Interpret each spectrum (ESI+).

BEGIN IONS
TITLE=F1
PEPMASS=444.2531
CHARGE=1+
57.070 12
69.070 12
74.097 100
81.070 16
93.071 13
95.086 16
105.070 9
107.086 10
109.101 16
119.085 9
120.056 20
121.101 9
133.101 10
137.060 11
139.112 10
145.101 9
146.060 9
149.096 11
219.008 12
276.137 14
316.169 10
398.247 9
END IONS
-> Low-mass fragments fit 139.112 C9H15O+, 120.056 C6H6N3+, 119.085 C9H11+, 109.101 C8H13+, 107.086 C8H11+, 105.070 C8H9+, 95.086 C7H11+, 81.070 C6H9+, 74.097 C4H12N+, 69.070 C5H9+, 57.070 C4H9+. Ranked ion formulas (unconfirmed): C21H38N3O5S+ (score 0.13, explains 86%). RT 9.4 min.

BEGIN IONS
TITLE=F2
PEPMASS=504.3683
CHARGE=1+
57.071 9 C4H9+
69.070 4
74.097 100 C4H12N+
75.100 4
81.071 5 C6H9+
93.070 7 C7H9+
95.086 5 C7H11+
105.070 3
107.086 6 C8H11+
109.101 5 C8H13+
119.086 3
120.056 9
121.101 8
131.085 3
133.101 4
137.060 7 C8H9O2+
145.101 3
147.080 3
149.096 4
217.802 6
286.154 5
315.196 4 C20H27O3+
END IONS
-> Tentative composition C30H50NO5+. RT 9.4 min.

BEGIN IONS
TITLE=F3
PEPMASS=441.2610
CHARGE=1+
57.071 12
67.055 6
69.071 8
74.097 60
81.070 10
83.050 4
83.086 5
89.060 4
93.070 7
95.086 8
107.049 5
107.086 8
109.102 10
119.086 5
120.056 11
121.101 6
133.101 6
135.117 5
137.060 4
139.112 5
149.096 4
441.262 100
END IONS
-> Low-mass fragments fit 139.112 C9H15O+, 137.060 C8H9O2+, 135.117 C10H15+, 120.056 C6H6N3+, 119.086 C9H11+, 109.102 C8H13+, 107.086 C8H11+, 107.049 C7H7O+, 95.086 C7H11+, 93.070 C7H9+, 89.060 C4H9O2+, 83.086 C6H11+, 83.050 C5H7O+, 81.070 C6H9+, 74.097 C4H12N+, 67.055 C5H7+. Ranked ion formulas (unconfirmed): C23H33N6O3+ (score 0.09, explains 89%). RT 9.4 min.

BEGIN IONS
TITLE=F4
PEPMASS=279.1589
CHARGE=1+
55.055 2
57.071 30 C4H9+
67.055 3
69.071 3
81.070 5 C6H9+
83.086 2
93.070 2
95.086 5 C7H11+
97.102 2
105.070 2
107.086 2
109.102 3
119.085 2
121.101 2
131.086 2
133.101 2
145.101 2
149.023 100 C8H5O3+
150.027 11
151.112 2
173.133 2
217.122 4 C14H17O2+ (loss of C2H6O2)
END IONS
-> Tentatively Dibutyl phthalate, CCCCOC(=O)c1ccccc1C(=O)OCCCC or a related isomer (C16H22O4, [M+H]+). Likely class: Benzene and substituted derivatives. RT 9.4 min.
Possible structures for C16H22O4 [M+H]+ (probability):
  Dibutyl phthalate, CCCCOC(=O)c1ccccc1C(=O)OCCCC (0.65)
  Diisobutyl phthalate, CC(C)COC(=O)c1ccccc1C(=O)OCC(C)C (0.08)
  not listed (0.27)

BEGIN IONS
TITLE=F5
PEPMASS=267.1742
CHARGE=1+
69.071 38 C5H9+
81.070 53 C6H9+
95.086 59 C7H11+
107.086 36 C8H11+
109.101 35 C8H13+
121.101 55
133.101 36
147.080 56
157.101 33 C12H13+
159.117 45
171.081 43 C12H11O+ (loss of C7H12)
183.117 36 C14H15+ (loss of C5H8O)
185.132 55 C14H17+ (loss of C5H6O)
199.112 47 C14H15O+ (loss of C5H8)
203.143 53 C14H19O+ (loss of C5H4)
209.133 37 C16H17+ (loss of C3H6O)
211.112 52 C15H15O+ (loss of C4H8)
213.127 53 C15H17O+ (loss of C4H6)
225.128 57 C16H17O+ (loss of C3H6)
227.143 52 C16H19O+ (loss of C3H4)
227.179 56
267.175 100 C19H23O+ precursor
END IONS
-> Tentative composition C19H23O+. RT 9.5 min.
Possible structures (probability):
  Methyltrienolone, CC1(O)CCC2C3CCC4=CC(=O)CCC4=C3C=CC21C as [M+H-H2O]+ (0.09)
  C=C1CCC2(C)C=CC3=C4CCC(=O)C=C4CCC3C12 as [M+H]+ (0.04)
  formestane, CC12CCC3C(CCC4=C(O)C(=O)CCC43C)C1CCC2=O as [M+H-2H2O]+ (0.03)
  not listed (0.84)

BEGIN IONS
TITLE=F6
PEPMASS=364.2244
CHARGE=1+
55.055 15 C4H7+
57.070 15 C4H9+
67.055 16 C5H7+
69.070 20 C5H9+
74.097 38 C4H12N+
81.070 31 C6H9+
93.070 23 C7H9+
95.086 24 C7H11+
107.086 32 C8H11+
109.065 17 C7H9O+
109.101 19 C8H13+
119.085 20 C9H11+
121.101 23
123.080 15
133.101 19
137.060 20 C8H9O2+
145.101 17
149.097 20
219.863 19
301.179 17
323.198 100 C20H28NaO2+ (loss of C2H3N)
324.201 23
END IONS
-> Tentative composition C22H31NNaO2+. This ion alone may not settle the call. RT 9.5 min.

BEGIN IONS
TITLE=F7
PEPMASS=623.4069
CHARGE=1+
57.070 12 C4H9+
74.097 96
75.100 6
81.070 10 C6H9+
93.070 10 C7H9+
95.049 6 C6H7O+
95.086 8 C7H11+
105.070 6 C8H9+
107.086 9 C8H11+
109.065 6 C7H9O+
120.056 5
121.101 10
133.101 8
137.059 11 C8H9O2+
145.101 6
149.096 8
151.112 5 C10H15O+
159.117 6
217.261 8
323.198 100 C20H28NaO2+
324.201 23
511.295 7
END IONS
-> Tentative composition C40H56NaO4+. This ion alone may not settle the call. RT 9.5 min.

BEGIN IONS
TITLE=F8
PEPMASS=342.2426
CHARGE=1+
74.097 47 C4H12N+
81.070 32 C6H9+
93.070 31 C7H9+
95.086 42 C7H11+
99.081 20 C6H11O+
105.070 25 C8H9+
107.086 34 C8H11+
109.102 30 C8H13+
119.086 24 C9H11+
121.101 22
131.086 24
137.060 44 C8H9O2+
149.096 92
151.039 22
184.133 100 C10H18NO2+
201.091 22 C13H13O2+
223.147 22
281.153 30
283.205 38
285.184 26
299.163 35
327.158 21
END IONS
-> Tentative composition C22H32NO2+. RT 9.5 min.
Possible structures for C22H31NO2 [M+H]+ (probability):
  CC(=O)C1C(C#N)CC2C3CC=C4CC(O)CCC4(C)C3CCC21C (0.23)
  not listed (0.77)

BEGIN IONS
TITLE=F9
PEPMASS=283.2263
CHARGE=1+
55.055 100 C4H7+
67.055 14 C5H7+
69.070 26 C5H9+
81.070 47 C6H9+
93.070 75 C7H9+
95.086 17 C7H11+
97.102 30 C7H13+
105.070 13 C8H9+
107.086 28 C8H11+
109.101 38 C8H13+
123.117 71 C9H15+
125.096 9 C8H13O+
133.101 81
134.104 10
147.080 22
151.112 51 C10H15O+
181.101 20
183.117 10
197.132 13
223.148 18
225.127 12
239.178 10
END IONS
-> C17H31O3+; most likely C17H30O3 as [M+H]+. No structure assigned. RT 9.5 min.

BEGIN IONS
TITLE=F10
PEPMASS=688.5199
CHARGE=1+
57.071 20 C4H9+
69.071 5 C5H9+
71.086 10 C5H11+
74.097 100
79.055 5 C6H7+
81.071 9 C6H9+
85.102 6 C6H13+
87.044 7 C4H7O2+
89.060 51 C4H9O2+
93.070 7 C7H9+
95.050 5 C6H7O+
95.086 9 C7H11+
107.086 10 C8H11+
109.101 8 C8H13+
119.086 5 C9H11+
120.055 7
121.101 9
133.086 19
133.101 5
137.059 9 C8H9O2+
149.096 10
159.117 5
END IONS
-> Tentative composition C34H74NO12+. RT 9.5 min.

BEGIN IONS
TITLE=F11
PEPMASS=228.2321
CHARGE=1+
55.055 1 C4H7+
57.071 11 C4H9+
69.071 3 C5H9+
71.050 1 C4H7O+
71.086 4 C5H11+
74.061 5 C3H8NO+
81.070 1 C6H9+
83.086 2 C6H11+
85.102 2 C6H13+
88.076 18 C4H10NO+
95.086 1 C7H11+
100.076 1 C5H10NO+
102.092 10 C5H12NO+
109.101 1 C8H13+
116.107 3 C6H14NO+
130.123 1 C7H16NO+ (loss of C7H14)
157.101 1
171.117 2
173.096 1
185.132 2
201.127 2
228.232 100 C14H30NO+ precursor
END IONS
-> Likely Tetradecanamide, CCCCCCCCCCCCCC(N)=O or a close isomer (C14H29NO, [M+H]+). Likely class: Fatty Acyls. RT 9.5 min.
Possible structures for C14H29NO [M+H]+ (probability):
  Tetradecanamide, CCCCCCCCCCCCCC(N)=O (0.89)
  not listed (0.11)

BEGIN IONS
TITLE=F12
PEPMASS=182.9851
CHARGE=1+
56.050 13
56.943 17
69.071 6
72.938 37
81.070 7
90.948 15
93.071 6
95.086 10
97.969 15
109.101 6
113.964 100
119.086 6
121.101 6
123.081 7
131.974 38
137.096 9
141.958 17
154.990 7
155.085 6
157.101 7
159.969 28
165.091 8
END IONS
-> Reads as inorganic or metal-containing ion. This scan alone may not settle the call. RT 9.6 min.

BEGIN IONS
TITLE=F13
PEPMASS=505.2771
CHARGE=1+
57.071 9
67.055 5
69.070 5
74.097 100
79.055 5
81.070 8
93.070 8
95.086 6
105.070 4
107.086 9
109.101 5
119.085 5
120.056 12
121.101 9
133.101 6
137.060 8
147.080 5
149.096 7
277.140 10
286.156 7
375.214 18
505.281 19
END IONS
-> Low-mass fragments fit 120.056 C6H6N3+, 119.085 C9H11+, 109.101 C8H13+, 107.086 C8H11+, 95.086 C7H11+, 93.070 C7H9+, 81.070 C6H9+, 74.097 C4H12N+. RT 9.6 min.

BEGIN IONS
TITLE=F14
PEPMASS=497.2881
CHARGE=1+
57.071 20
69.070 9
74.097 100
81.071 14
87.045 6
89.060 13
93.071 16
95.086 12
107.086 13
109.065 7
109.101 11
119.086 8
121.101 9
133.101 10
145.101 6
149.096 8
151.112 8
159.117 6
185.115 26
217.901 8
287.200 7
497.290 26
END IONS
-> Low-mass fragments fit 151.112 C10H15O+, 119.086 C9H11+, 109.101 C8H13+, 109.065 C7H9O+, 107.086 C8H11+, 95.086 C7H11+, 93.071 C7H9+, 89.060 C4H9O2+, 87.045 C4H7O2+, 81.071 C6H9+, 74.097 C4H12N+, 69.070 C5H9+. RT 9.6 min.

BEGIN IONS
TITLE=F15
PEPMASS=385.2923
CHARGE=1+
57.071 4 C4H9+
67.055 2 C5H7+
69.070 3 C5H9+
74.097 20
81.070 4 C6H9+
85.065 2 C5H9O+
91.055 2 C7H7+
93.070 3 C7H9+
95.086 4 C7H11+
107.086 4 C8H11+
109.065 2 C7H9O+
109.102 4 C8H13+
119.085 3 C9H11+
120.056 2
121.101 3
131.085 2
133.101 2
135.116 2 C10H15+
145.101 2
187.111 3
219.136 6
385.292 100 C20H42NaO5+ precursor
END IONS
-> Tentative composition C20H42NaO5+. This ion alone may not settle the call. RT 9.6 min.

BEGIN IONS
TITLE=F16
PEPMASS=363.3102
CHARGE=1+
57.071 30 C4H9+
69.034 17 C4H5O+
69.070 25 C5H9+
74.097 87
81.070 33 C6H9+
89.060 100
91.055 29 C7H7+
93.070 24 C7H9+
95.086 38 C7H11+
105.070 18 C8H9+
107.086 38 C8H11+
109.101 26 C8H13+
119.086 20 C9H11+
121.101 19
133.086 28
133.101 21
149.096 20
159.117 22
195.121 18
301.180 20
345.170 19
347.185 17
END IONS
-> C20H43O5+; most likely C20H42O5 as [M+H]+. No structure assigned. This scan alone may not settle the call. RT 9.6 min.
Possible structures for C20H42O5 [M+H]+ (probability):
  3,6,9,12-Tetraoxatetracosan-1-ol, CCCCCCCCCCCCOCCOCCOCCOCCO (0.24)
  not listed (0.76)

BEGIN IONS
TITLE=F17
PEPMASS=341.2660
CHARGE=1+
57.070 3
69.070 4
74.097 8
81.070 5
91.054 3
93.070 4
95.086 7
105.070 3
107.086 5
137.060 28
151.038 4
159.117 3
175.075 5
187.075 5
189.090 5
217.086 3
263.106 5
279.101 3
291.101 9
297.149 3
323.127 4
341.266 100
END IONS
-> Tentative composition C18H38NaO4+. This ion alone may not settle the call. RT 9.6 min.

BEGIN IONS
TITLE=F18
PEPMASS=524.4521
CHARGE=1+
57.071 23 C4H9+
59.050 5 C3H7O+
69.071 3
71.086 10 C5H11+
74.097 100
75.100 5
81.070 5 C6H9+
82.066 4
85.102 8 C6H13+
87.045 5 C4H7O2+
89.060 22
93.070 4 C7H9+
95.086 4 C7H11+
103.039 22 C4H7O3+
103.076 4 C5H11O2+
107.086 4
109.102 4
133.086 9
149.096 6
250.253 14 C17H32N+
268.264 6 C17H34NO+
413.270 4
END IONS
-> Ion formula C28H62NO7+; adduct and structure open. Likely class: Organooxygen compounds. This scan alone may not settle the call. RT 9.7 min.

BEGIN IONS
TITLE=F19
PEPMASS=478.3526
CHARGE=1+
57.071 9 C4H9+
74.097 100
75.100 3
81.070 4
89.060 1
93.070 1
95.086 2
107.086 1
109.102 1
121.102 1
123.117 5 C9H15+
140.107 1
141.016 7
145.101 4
185.115 4
263.125 9
299.200 17
300.204 4
310.126 5
385.234 3
432.237 2
478.358 1 C28H48NO5+ precursor
END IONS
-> Tentative composition C28H48NO5+. This ion alone may not settle the call. RT 9.7 min.

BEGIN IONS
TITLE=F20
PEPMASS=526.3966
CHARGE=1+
57.071 28 C4H9+
60.045 8
69.071 10 C5H9+
71.086 15 C5H11+
74.097 100
81.070 12 C6H9+
82.066 10
85.102 12 C6H13+
87.045 8 C4H7O2+
89.060 41 C4H9O2+
93.070 12 C7H9+
95.086 10 C7H11+
103.039 26 C4H7O3+
107.085 8 C8H11+
109.102 8 C8H13+
121.101 7
133.086 16
217.218 7
250.253 39 C17H32N+
252.268 6 C17H34N+
268.264 14 C17H34NO+
270.280 7 C17H36NO+
END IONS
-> Tentative composition C26H56NO9+. The call may need more than this one scan. RT 9.7 min.

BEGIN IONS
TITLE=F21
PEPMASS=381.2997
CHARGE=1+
55.055 55 C4H7+
57.071 48 C4H9+
67.055 56 C5H7+
69.070 100 C5H9+
71.086 23 C5H11+
74.097 79
79.055 15 C6H7+
81.070 82 C6H9+
83.086 82 C6H11+
85.102 11 C6H13+
89.060 22
93.070 27 C7H9+
95.086 82 C7H11+
97.102 49 C7H13+
107.086 32 C8H11+
109.101 52 C8H13+
111.117 17 C8H15+
121.101 40
123.117 20 C9H15+
135.117 30 C10H15+
149.133 12 C11H17+
381.299 28 C23H41O4+ precursor
END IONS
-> Tentative composition C23H41O4+. RT 9.7 min.

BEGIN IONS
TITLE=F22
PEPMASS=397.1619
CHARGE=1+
57.071 27 C4H9+
69.070 30 C5H9+
74.097 73
81.071 25 C6H9+
83.086 23 C6H11+
93.070 24 C7H9+
95.086 31 C7H11+
105.070 21 C8H9+
107.086 25 C8H11+
121.101 19
133.102 20
147.080 63
161.096 27 C11H13O+
187.112 21 C13H15O+
195.117 31 C15H15+
201.091 45 C13H13O2+
217.885 21
223.112 42 C16H15O+
253.122 23 C17H17O2+
268.146 62 C18H20O2+•
283.169 100 C19H23O2+
284.173 28
END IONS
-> Tentative composition C21H26NaO6+. RT 9.7 min.

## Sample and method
Source given for the study: environmental samples
Instrument: Q Exactive HF
Study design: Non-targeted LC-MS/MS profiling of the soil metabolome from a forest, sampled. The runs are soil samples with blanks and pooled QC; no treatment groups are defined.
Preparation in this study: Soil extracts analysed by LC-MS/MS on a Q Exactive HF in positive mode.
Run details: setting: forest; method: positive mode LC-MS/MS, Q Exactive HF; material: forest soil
Data set: Tuebingen Forest Soil Meta-Metabolome
Repository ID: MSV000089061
